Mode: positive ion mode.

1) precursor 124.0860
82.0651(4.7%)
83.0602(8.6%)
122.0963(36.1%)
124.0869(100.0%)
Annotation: Likely formula C6H9N3 ([M+H]+, ion C6H10N3+). It comes off at 20.0 min.

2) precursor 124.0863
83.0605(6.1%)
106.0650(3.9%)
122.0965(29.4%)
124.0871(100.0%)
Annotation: Best ion formula, uncertain: C6H10N3+. A better scan would help confirm this. It comes off at 20.0 min.

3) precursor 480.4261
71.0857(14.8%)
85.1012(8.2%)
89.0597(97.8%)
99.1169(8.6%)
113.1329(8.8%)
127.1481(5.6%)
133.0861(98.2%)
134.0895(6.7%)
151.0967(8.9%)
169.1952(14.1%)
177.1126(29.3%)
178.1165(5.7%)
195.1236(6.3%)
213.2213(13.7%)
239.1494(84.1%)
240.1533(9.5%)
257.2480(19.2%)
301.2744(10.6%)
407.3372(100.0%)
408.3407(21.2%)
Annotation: [M+NH4]+ of C26H54O6; a weak lead is CCCCCCCCCCCCOCCOCCOCCOCCOCCOCCCC or something close to it. Class: Organooxygen compounds. It comes off at 20.1 min.
Annotated peaks: m/z 71.0857 C5H11+; m/z 85.1012 C6H13+; m/z 99.1169 C7H15+; m/z 113.1329 C8H17+; m/z 127.1481 C9H19+; m/z 151.0967 C6H15O4+; m/z 169.1952 C12H25+; m/z 195.1236 C8H19O5+; m/z 213.2213 C14H29O+; m/z 239.1494 C10H23O6+; m/z 257.2480 C16H33O2+; m/z 407.3372 C22H47O6+ (loss of C4H11N)

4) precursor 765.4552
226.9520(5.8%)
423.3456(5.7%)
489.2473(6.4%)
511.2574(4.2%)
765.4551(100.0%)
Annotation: Best ion formula, uncertain: C43H66NaO10+. It comes off at 20.1 min.
Ranked candidates for C43H66O10 [M+Na]+: Nyalolide, COC(=O)C12CC(=O)C(C(C)C)CC(=O)C(C)CCCC(C)CC(=O)C1CC(C)=C1CC(OC(C)=O)C(C)(O)C3CCC(C)(O)C(CCC(C)=CC12)O3 0.11; COC(=O)C12CC(=O)C(C(C)C)CC(=O)C(C)CCCC(C)CC(=O)C1CC(C)=C1C(O)CC(C)(O)C3CCC(C)(OC(C)=O)C(CCC(C)=CC12)O3 0.04; COC(=O)C12CC(=O)C(C(C)C)CC(=O)C(C)CCCC(C)CC(=O)C1CC(C)=C1C(O)CC(C)(O)C3CCC(C)(O3)C(OC(C)=O)CCC(C)=CC12 0.03; none of these 0.82

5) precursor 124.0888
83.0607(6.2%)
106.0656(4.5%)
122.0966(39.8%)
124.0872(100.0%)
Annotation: Likely formula C6H9N3 ([M+H]+, ion C6H10N3+). It comes off at 20.1 min.

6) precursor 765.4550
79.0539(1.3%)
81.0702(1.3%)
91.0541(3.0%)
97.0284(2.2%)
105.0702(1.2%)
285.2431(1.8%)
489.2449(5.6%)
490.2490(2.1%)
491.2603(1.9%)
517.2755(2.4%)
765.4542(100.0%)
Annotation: Low-mass fragments fit 105.0702 C8H9+, 91.0541 C7H7+, 81.0702 C6H9+, 79.0539 C6H7+. It comes off at 20.2 min.

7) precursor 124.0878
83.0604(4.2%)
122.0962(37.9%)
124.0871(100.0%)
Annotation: Best ion formula, uncertain: C6H10N3+. It comes off at 20.3 min.

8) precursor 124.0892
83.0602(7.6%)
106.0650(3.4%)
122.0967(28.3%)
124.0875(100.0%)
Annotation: Likely formula C6H9N3 ([M+H]+, ion C6H10N3+). It comes off at 20.3 min.

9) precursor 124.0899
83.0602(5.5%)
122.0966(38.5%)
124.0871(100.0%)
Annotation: Best ion formula, uncertain: C6H10N3+. It comes off at 20.3 min.

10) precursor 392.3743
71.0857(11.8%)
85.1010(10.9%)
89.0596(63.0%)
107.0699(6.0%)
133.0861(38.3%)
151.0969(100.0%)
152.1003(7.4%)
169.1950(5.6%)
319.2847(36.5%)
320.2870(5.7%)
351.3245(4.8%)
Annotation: [M+NH4]+ of C22H46O4; a weak lead is 1-[2-[2-(2-hexoxyethoxy)ethoxy]ethoxy]decane, CCCCCCCCCCOCCOCCOCCOCCCCCC or something close to it. It comes off at 20.4 min.
Annotated peaks: m/z 71.0857 C5H11+; m/z 85.1010 C6H13+; m/z 107.0699 C4H11O3+; m/z 151.0969 C6H15O4+; m/z 169.1950 C12H25+; m/z 319.2847 C18H39O4+ (loss of C4H11N)

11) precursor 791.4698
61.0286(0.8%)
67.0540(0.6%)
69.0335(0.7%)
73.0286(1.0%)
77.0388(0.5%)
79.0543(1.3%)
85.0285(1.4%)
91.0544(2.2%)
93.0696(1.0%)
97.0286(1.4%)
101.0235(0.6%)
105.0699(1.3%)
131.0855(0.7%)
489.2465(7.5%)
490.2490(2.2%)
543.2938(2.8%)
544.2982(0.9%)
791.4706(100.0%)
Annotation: Low-mass fragments fit 131.0855 C10H11+, 105.0699 C8H9+, 101.0235 C4H5O3+, 97.0286 C5H5O2+, 93.0696 C7H9+, 91.0544 C7H7+, 85.0285 C4H5O2+, 79.0543 C6H7+, 77.0388 C6H5+, 73.0286 C3H5O2+, 67.0540 C5H7+, 61.0286 C2H5O2+. It comes off at 20.4 min.

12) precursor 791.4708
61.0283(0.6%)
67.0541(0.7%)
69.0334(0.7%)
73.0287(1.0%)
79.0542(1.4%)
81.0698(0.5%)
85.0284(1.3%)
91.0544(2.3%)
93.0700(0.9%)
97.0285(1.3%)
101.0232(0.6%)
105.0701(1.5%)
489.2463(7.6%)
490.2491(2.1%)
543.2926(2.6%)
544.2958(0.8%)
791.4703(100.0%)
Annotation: Low-mass fragments fit 105.0701 C8H9+, 101.0232 C4H5O3+, 97.0285 C5H5O2+, 93.0700 C7H9+, 91.0544 C7H7+, 85.0284 C4H5O2+, 81.0698 C6H9+, 79.0542 C6H7+, 73.0287 C3H5O2+, 67.0541 C5H7+, 61.0283 C2H5O2+. It comes off at 20.4 min.

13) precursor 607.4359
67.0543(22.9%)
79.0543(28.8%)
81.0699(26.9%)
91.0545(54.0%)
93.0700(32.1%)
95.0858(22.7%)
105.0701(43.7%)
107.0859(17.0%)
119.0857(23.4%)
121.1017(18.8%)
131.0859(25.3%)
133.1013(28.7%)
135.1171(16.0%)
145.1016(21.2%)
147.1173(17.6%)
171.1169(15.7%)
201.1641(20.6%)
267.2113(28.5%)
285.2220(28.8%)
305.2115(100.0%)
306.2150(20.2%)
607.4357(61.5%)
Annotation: Best ion formula, uncertain: C39H59O5+. It comes off at 20.4 min.
Annotated peaks: m/z 67.0543 C5H7+; m/z 79.0543 C6H7+; m/z 81.0699 C6H9+; m/z 91.0545 C7H7+; m/z 93.0700 C7H9+; m/z 95.0858 C7H11+; m/z 105.0701 C8H9+; m/z 107.0859 C8H11+; m/z 119.0857 C9H11+; m/z 121.1017 C9H13+; m/z 131.0859 C10H11+; m/z 133.1013 C10H13+; m/z 135.1171 C10H15+; m/z 145.1016 C11H13+; m/z 147.1173 C11H15+; m/z 171.1169 C13H15+; m/z 201.1641 C15H21+; m/z 267.2113 C20H27+; m/z 285.2220 C20H29O+; m/z 305.2115 C19H29O3+; m/z 607.4357 C39H59O5+ precursor

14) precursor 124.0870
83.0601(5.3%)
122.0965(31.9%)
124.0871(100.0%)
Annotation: Best ion formula, uncertain: C6H10N3+. It comes off at 20.5 min.

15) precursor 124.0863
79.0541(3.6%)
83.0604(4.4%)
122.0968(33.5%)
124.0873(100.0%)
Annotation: Likely formula C6H9N3 ([M+H]+, ion C6H10N3+). It comes off at 20.5 min.

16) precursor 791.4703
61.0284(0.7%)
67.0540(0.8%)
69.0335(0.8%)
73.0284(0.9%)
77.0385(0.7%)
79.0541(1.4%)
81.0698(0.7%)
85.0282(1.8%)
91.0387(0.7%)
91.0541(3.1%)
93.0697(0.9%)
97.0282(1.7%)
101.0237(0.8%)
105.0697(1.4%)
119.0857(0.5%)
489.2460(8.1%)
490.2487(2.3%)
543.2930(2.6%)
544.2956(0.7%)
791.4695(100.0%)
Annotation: Low-mass fragments fit 119.0857 C9H11+, 105.0697 C8H9+, 101.0237 C4H5O3+, 93.0697 C7H9+, 91.0541 C7H7+, 91.0387 C3H7O3+, 85.0282 C4H5O2+, 81.0698 C6H9+, 79.0541 C6H7+, 77.0385 C6H5+, 73.0284 C3H5O2+, 67.0540 C5H7+, 61.0284 C2H5O2+. It comes off at 20.5 min.

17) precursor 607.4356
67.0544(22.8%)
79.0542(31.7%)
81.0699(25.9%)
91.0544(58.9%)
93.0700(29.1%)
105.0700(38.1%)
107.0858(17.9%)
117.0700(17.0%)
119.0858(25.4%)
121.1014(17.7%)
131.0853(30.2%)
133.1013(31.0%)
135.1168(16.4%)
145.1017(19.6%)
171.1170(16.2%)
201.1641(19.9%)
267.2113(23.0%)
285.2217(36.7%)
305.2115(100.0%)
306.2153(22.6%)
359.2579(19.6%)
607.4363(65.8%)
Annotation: Best ion formula, uncertain: C39H59O5+. It comes off at 20.5 min.
Annotated peaks: m/z 67.0544 C5H7+; m/z 79.0542 C6H7+; m/z 81.0699 C6H9+; m/z 91.0544 C7H7+; m/z 93.0700 C7H9+; m/z 105.0700 C8H9+; m/z 107.0858 C8H11+; m/z 117.0700 C9H9+; m/z 119.0858 C9H11+; m/z 121.1014 C9H13+; m/z 131.0853 C10H11+; m/z 133.1013 C10H13+; m/z 135.1168 C10H15+; m/z 145.1017 C11H13+; m/z 171.1170 C13H15+; m/z 201.1641 C15H21+; m/z 267.2113 C20H27+; m/z 285.2217 C20H29O+; m/z 305.2115 C19H29O3+; m/z 359.2579 C23H35O3+; m/z 607.4363 C39H59O5+ precursor

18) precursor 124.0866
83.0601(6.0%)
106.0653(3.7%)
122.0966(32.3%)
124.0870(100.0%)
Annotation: Ion formula C6H10N3+; adduct and structure open. A better scan would help confirm this. It comes off at 20.5 min.

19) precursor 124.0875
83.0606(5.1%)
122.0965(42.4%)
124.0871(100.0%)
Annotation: Best ion formula, uncertain: C6H10N3+. It comes off at 20.7 min.

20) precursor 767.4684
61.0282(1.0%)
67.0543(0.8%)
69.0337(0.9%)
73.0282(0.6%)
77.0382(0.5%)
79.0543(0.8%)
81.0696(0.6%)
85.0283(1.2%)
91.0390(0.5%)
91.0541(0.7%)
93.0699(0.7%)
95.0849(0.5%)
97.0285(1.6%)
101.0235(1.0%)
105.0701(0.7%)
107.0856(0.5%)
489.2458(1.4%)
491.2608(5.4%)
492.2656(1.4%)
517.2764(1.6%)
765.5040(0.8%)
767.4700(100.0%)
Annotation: Low-mass fragments fit 107.0856 C8H11+, 105.0701 C8H9+, 101.0235 C4H5O3+, 97.0285 C5H5O2+, 95.0849 C7H11+, 93.0699 C7H9+, 91.0541 C7H7+, 91.0390 C3H7O3+, 85.0283 C4H5O2+, 81.0696 C6H9+, 79.0543 C6H7+, 77.0382 C6H5+, 73.0282 C3H5O2+, 69.0337 C4H5O+, 67.0543 C5H7+, 61.0282 C2H5O2+. It comes off at 20.8 min.

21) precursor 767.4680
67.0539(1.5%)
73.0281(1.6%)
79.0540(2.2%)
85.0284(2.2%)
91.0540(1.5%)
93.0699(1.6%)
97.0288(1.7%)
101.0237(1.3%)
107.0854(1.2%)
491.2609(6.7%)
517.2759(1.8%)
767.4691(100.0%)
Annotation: Low-mass fragments fit 107.0854 C8H11+, 101.0237 C4H5O3+, 97.0288 C5H5O2+, 93.0699 C7H9+, 91.0540 C7H7+, 85.0284 C4H5O2+, 79.0540 C6H7+, 73.0281 C3H5O2+, 67.0539 C5H7+. It comes off at 20.8 min.

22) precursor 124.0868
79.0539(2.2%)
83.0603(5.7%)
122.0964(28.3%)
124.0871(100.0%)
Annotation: Likely formula C6H9N3 ([M+H]+, ion C6H10N3+). It comes off at 20.8 min.

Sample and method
Organism: Pseudo-nitzschia multistriata
Acquired on: Bruker Daltonics maXis series
Preparation in this study: Cells filtered, lyophilized, sequentially extracted with dichloromethane, dichloromethane:methanol 1:1 and methanol; C18 UPLC, water/acetonitrile with formic acid, positive ESI, Bruker maXis QToF data-dependent MS/MS.
Material: cell pellet endo-metabolites
Medium: artificial sea water
Project: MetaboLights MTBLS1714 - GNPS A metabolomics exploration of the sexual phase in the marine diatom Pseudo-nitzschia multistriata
Keywords: GNPS Metabolomics MetaboLights
Accession: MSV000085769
